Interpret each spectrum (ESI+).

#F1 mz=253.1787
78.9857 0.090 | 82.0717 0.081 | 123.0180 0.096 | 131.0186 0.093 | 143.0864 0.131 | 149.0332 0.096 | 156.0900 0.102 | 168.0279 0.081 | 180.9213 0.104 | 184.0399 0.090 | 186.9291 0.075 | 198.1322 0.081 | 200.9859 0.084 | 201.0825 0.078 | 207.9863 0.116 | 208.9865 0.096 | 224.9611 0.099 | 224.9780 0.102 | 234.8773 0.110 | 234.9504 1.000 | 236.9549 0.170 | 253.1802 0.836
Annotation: Unassigned. Retention 18 s.

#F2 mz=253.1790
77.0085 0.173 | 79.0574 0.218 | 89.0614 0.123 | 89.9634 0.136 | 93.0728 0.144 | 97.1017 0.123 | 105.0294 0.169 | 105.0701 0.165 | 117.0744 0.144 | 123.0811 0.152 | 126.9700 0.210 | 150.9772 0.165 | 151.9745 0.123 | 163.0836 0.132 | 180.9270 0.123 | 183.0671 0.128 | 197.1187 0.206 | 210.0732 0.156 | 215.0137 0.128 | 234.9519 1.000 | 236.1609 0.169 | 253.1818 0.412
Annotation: Low-mass fragments fit 97.1017 C7H13+, 89.0614 C4H9O2+. Retention 19 s.

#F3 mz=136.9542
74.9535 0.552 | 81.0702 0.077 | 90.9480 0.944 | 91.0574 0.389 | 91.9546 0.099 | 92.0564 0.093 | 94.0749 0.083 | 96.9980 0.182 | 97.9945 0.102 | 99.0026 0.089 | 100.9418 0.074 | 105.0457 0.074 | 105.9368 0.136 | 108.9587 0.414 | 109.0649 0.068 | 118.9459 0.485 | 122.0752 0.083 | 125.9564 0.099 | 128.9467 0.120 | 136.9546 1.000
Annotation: Reads as inorganic or metal-containing ion. Retention 19 s.

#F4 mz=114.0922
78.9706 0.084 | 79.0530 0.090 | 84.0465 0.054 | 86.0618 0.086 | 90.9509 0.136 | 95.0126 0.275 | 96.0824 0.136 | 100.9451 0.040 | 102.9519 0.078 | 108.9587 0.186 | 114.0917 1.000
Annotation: Composition C6H12NO+; not identified further. This scan alone may not settle the call. Retention 19 s.

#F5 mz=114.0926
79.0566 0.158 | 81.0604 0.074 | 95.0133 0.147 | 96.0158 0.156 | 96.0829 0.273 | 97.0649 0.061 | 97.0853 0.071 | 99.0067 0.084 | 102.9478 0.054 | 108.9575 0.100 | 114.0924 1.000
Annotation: Best ion formula, uncertain: C6H12NO+. This scan alone may not settle the call. Retention 20 s.

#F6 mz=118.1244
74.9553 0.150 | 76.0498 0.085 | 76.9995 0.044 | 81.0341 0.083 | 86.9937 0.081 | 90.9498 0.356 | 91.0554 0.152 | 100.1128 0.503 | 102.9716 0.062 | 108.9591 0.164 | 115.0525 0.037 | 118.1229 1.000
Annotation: Mass differences fit H2O to 100.1128. Low-mass fragments fit 100.1128 C6H14N+. Retention 21 s.

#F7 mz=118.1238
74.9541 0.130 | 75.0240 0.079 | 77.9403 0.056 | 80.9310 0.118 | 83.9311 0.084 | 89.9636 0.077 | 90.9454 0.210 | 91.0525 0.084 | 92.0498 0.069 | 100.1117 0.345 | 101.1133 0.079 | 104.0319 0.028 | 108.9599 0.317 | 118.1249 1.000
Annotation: Low-mass fragments fit 100.1117 C6H14N+. Retention 22 s.

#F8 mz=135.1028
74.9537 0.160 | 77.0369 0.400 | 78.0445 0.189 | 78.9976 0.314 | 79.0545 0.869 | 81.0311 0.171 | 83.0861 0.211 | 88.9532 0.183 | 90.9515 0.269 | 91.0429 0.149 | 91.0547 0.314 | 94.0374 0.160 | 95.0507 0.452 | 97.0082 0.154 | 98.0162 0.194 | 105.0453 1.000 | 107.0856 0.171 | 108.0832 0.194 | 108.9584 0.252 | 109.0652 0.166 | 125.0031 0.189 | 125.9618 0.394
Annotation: Low-mass fragments fit 91.0547 C7H7+, 83.0861 C6H11+, 79.0545 C6H7+. Often a marker: 91.0547 (benzyl or tropylium); isomers are possible. Retention 23 s.

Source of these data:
Acquired on: maXis
Run details: run type: blank
Study: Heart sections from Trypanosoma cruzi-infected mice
